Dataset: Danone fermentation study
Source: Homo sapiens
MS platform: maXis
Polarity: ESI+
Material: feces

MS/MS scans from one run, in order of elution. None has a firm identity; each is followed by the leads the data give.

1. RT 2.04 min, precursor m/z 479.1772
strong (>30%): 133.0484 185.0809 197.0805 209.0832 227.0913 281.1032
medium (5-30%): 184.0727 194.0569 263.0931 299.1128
[M+H]+ of C20H30O13; probably Kelampayoside A, COc1cc(OC2OC(COC3OCC(O)(CO)C3O)C(O)C(O)C2O)cc(OC)c1OC or a near isomer. Class: Organooxygen compounds. Confidence 0.86.
Chance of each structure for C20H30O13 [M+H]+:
- 24% Kelampayoside A, COc1cc(OC2OC(COC3OCC(O)(CO)C3O)C(O)C(O)C2O)cc(OC)c1OC
- 3% COc1cc(OC2OC(COC3OCC(O)C(O)C3O)C(O)C(O)C2O)cc(OC)c1OC
- 73% something else
Annotated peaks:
- 299.1128 = C14H19O7+ (C6H12O6 lost)
- 281.1032 = C14H17O6+ (C6H14O7 lost)
- 227.0913 = C11H15O5+
- 197.0805 = C10H13O4+
- 194.0569 = C10H10O4+•
- 185.0809 = C9H13O4+
- 184.0727 = C9H12O4+•
- 133.0484 = C5H9O4+

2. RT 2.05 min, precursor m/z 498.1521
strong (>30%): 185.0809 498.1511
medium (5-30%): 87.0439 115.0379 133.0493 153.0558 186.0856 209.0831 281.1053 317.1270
By mass alone: 115.0379 C5H7O3+, 87.0439 C4H7O2+. No confident formula. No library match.

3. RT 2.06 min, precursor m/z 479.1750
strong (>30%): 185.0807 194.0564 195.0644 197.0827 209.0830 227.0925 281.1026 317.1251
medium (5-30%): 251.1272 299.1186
The ion is C20H31O13+.

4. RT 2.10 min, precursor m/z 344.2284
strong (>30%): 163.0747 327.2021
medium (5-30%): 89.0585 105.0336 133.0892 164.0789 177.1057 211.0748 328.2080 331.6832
[M+NH4]+ of C14H30O8; best candidate, uncertain: heptaethylene glycol, OCCOCCOCCOCCOCCOCCOCCO. This scan alone may not settle the call. Confidence 0.52.
Chance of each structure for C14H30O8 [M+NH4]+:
- 52% heptaethylene glycol, OCCOCCOCCOCCOCCOCCOCCO
- 48% something else
Annotated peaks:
- 327.2021 = C14H31O8+ (NH3 lost)
- 163.0747 = C10H11O2+ (C4H23NO6 lost)
- 105.0336 = C7H5O+

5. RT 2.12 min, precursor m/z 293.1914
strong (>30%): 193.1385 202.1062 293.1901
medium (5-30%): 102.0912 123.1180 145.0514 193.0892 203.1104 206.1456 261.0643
No confident formula. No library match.

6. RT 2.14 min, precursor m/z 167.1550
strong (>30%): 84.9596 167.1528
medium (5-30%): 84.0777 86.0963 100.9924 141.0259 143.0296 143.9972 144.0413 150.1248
The ion is C10H19N2+. This scan alone may not settle the call.

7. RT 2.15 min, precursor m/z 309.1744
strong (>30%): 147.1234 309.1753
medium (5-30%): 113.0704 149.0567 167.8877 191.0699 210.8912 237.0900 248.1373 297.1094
By mass alone: 147.1234 C5H15N4O+, 113.0704 C5H9N2O+. No confident formula. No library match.

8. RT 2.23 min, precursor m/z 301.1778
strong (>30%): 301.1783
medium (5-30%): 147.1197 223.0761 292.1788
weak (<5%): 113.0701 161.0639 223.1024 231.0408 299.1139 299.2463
By mass alone: 113.0701 C5H9N2O+. No confident formula. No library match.

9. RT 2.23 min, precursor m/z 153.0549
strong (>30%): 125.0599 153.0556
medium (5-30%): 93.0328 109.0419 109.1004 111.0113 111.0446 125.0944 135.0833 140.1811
Likely formula C8H8O3 ([M+H]+, ion C8H9O3+).

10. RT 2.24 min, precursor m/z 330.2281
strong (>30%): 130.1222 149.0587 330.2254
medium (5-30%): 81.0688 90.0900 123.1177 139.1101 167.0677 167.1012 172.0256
Ion formula probably C17H32NO5+. Confidence 0.61.
Annotated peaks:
- 330.2254 = C17H32NO5+ (precursor)
- 149.0587 = C9H9O2+ (C8H23NO3 lost)
- 130.1222 = C7H16NO+
- 81.0688 = C6H9+

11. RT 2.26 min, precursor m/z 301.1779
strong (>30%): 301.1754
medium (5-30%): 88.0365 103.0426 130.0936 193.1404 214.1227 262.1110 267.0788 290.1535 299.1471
No confident formula. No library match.

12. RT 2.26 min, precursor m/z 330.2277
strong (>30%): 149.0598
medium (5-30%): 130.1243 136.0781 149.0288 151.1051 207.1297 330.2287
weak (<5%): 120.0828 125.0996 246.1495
Ion formula probably C17H32NO5+. Confidence 0.57.
Annotated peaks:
- 330.2287 = C17H32NO5+ (precursor)
- 246.1495 = C15H20NO2+ (C2H12O3 lost)
- 149.0598 = C9H9O2+ (C8H23NO3 lost)

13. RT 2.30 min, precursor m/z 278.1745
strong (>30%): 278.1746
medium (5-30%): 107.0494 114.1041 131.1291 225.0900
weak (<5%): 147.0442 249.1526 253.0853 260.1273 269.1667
Ion formula probably C16H24NO3+.

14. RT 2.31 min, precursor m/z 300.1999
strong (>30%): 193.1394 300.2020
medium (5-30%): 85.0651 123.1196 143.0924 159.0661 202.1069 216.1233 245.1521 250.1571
Ion formula probably C12H30NO7+. This spectrum alone may not be enough to confirm it.

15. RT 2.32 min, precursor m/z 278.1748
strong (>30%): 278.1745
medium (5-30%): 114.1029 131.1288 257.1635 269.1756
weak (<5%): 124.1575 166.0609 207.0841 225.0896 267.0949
Ion formula probably C16H24NO3+. This scan alone may not settle the call.

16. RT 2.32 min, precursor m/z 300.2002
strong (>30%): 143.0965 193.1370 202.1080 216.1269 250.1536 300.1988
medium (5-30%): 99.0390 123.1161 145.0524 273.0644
By mass alone: 123.1161 C9H15+. No confident formula. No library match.

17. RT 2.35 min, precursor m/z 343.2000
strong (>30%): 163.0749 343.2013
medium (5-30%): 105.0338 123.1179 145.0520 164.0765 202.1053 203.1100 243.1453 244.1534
Likely formula C20H26N2O3 ([M+H]+, ion C20H27N2O3+). This scan alone may not settle the call. Confidence 0.75.
Annotated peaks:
- 343.2013 = C20H27N2O3+ (precursor)
- 163.0749 = C10H11O2+ (C10H16N2O lost)
- 145.0520 = C9H7NO+•
- 105.0338 = C7H5O+

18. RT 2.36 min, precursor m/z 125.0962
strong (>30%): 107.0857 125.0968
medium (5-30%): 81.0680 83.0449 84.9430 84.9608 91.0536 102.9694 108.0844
Likely formula C8H12O ([M+H]+, ion C8H13O+). This scan alone may not settle the call. Confidence 0.80.
Chance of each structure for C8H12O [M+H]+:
- 4% 3-propan-2-ylidenecyclopentan-1-one, CC(C)=C1CCC(=O)C1
- 4% 3,5-Dimethyl-2-cyclohexen-1-one, CC1=CC(=O)CC(C)C1
- 4% 2,4-dimethylcyclohex-2-en-1-one, CC1=CC(C)CCC1=O
- 3% 1-(5-methylcyclopenten-1-yl)ethanone, CC(=O)C1=CCCC1C
- 3% 2,3-Dimethyl-2-cyclohexen-1-one, CC1=C(C)C(=O)CCC1
- 82% something else
Annotated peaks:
- 125.0968 = C8H13O+ (precursor)
- 107.0857 = C8H11+ (H2O lost)
- 91.0536 = C7H7+ (CH6O lost)

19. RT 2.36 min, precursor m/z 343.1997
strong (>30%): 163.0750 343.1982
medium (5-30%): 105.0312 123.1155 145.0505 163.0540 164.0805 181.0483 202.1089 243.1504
Likely formula C20H26N2O3 ([M+H]+, ion C20H27N2O3+). This scan alone may not settle the call. Confidence 0.75.
Annotated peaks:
- 343.1982 = C20H27N2O3+ (precursor)
- 202.1089 = C12H14N2O+•
- 163.0750 = C10H11O2+ (C10H16N2O lost)
- 163.0540 = C13H7+ (C7H20N2O3 lost)

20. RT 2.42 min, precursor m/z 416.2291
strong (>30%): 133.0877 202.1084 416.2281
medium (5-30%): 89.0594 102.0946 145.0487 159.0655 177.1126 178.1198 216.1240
Likely formula C20H33NO8 ([M+H]+, ion C20H34NO8+). This scan alone may not settle the call. Confidence 0.87.
Annotated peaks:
- 416.2281 = C20H34NO8+ (precursor)
- 216.1240 = C10H18NO4+
- 177.1126 = C8H17O4+
- 159.0655 = C7H11O4+
- 145.0487 = C6H9O4+
- 133.0877 = C9H11N+•
- 89.0594 = C4H9O2+

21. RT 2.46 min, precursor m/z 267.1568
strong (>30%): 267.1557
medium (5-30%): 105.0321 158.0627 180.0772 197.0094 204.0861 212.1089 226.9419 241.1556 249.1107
Ion formula probably C13H24NaO4+. This scan alone may not settle the call.

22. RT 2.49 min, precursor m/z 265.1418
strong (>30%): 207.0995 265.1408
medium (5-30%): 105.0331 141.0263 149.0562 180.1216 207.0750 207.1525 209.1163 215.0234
Ion formula probably C13H22NaO4+. This scan alone may not settle the call. Confidence 0.82.
Annotated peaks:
- 265.1408 = C13H22NaO4+ (precursor)
- 209.1163 = C12H17O3+ (CH5NaO lost)
- 207.0995 = C10H16NaO3+ (C3H6O lost)
- 149.0562 = C7H10NaO2+ (C6H12O2 lost)
- 105.0331 = C7H5O+ (C6H17NaO3 lost)

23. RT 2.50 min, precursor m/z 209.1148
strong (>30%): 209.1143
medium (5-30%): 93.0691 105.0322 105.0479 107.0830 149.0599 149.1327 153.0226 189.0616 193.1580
Ion formula probably C10H18NaO3+. This scan alone may not settle the call.

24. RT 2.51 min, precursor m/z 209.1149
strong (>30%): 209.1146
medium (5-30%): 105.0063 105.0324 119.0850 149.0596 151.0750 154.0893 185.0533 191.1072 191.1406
Ion formula probably C10H18NaO3+. This scan alone may not settle the call.

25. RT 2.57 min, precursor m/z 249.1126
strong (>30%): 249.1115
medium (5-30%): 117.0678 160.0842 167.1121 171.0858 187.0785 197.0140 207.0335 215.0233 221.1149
No confident formula. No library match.

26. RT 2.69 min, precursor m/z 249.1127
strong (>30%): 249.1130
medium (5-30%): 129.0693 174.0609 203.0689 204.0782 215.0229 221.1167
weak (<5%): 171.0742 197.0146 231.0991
Ion formula probably C14H17O4+.

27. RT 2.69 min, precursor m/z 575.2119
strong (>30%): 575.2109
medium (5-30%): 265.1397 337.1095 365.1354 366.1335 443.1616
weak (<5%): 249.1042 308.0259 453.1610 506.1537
The ion is C27H36NaO12+. This scan alone may not settle the call.

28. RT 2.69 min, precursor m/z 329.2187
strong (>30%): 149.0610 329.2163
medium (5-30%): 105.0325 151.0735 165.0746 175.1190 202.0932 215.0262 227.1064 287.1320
The ion is C15H29N4O4+. This scan alone may not settle the call.

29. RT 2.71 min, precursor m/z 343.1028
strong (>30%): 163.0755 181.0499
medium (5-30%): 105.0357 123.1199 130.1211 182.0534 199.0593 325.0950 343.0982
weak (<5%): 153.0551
Ion formula probably C15H19O9+. This scan alone may not settle the call. Confidence 0.81.
Annotated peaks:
- 343.0982 = C15H19O9+ (precursor)
- 199.0593 = C9H11O5+ (C6H8O4 lost)
- 181.0499 = C9H9O4+ (C6H10O5 lost)
- 163.0755 = C10H11O2+ (C5H8O7 lost)
- 153.0551 = C8H9O3+ (C7H10O6 lost)

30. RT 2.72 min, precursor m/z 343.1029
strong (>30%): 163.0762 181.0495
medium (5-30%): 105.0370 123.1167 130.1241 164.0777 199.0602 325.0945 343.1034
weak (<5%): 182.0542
Ion formula probably C15H19O9+. This scan alone may not settle the call. Confidence 0.81.
Annotated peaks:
- 343.1034 = C15H19O9+ (precursor)
- 199.0602 = C9H11O5+ (C6H8O4 lost)
- 181.0495 = C9H9O4+ (C6H10O5 lost)
- 123.1167 = C9H15+

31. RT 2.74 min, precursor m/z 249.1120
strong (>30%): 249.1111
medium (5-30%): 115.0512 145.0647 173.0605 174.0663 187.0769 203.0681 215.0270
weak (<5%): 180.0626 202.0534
Ion formula probably C14H17O4+.

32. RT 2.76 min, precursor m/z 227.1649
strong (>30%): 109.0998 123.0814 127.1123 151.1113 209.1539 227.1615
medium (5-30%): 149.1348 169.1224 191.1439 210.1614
Likely formula C13H22O3 ([M+H]+, ion C13H23O3+). Confidence 0.85.
Chance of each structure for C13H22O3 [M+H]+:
- 18% 6,6-dimethyl-2,5,10-undecanetrione, CC(=O)CCCC(C)(C)C(=O)CCC(C)=O
- 82% something else
Annotated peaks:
- 227.1615 = C13H23O3+ (precursor)
- 209.1539 = C13H21O2+ (H2O lost)
- 191.1439 = C13H19O+ (2 H2O lost)
- 169.1224 = C10H17O2+ (C3H6O lost)
- 151.1113 = C10H15O+ (C3H8O2 lost)
- 127.1123 = C8H15O+ (C5H8O2 lost)

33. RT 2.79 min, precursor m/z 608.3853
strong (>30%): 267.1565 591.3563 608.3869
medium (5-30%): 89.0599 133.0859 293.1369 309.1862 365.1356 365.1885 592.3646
[M+NH4]+ of C26H54O14, probably HO-PEG13-OH, OCCOCCOCCOCCOCCOCCOCCOCCOCCOCCOCCOCCOCCO. Confidence 0.83.
Chance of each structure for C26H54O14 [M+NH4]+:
- 83% HO-PEG13-OH, OCCOCCOCCOCCOCCOCCOCCOCCOCCOCCOCCOCCOCCO
- 17% something else
Annotated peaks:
- 608.3869 = C26H58NO14+ (precursor)
- 591.3563 = C26H55O14+ (NH3 lost)
- 309.1862 = C21H25O2+
- 293.1369 = C16H21O5+
- 133.0859 = C6H13O3+ (*CCOCCOCCO)
- 89.0599 = C4H9O2+ (*CCOCCO)

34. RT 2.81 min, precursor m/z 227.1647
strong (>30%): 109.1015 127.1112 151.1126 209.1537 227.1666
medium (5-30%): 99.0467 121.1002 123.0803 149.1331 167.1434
Neutral losses: H2O to 209.1537, C2H4O2 to 167.1434. Formula candidates: C13H23O3+, score 0.94. Assuming C13H23O3+: peaks explained: 209.1537 C13H21O2+, 167.1434 C11H19O+, 149.1331 C11H17+, 127.1112 C8H15O+, 123.0803 C8H11O+, 121.1002 C9H13+, 109.1015 C8H13+. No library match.
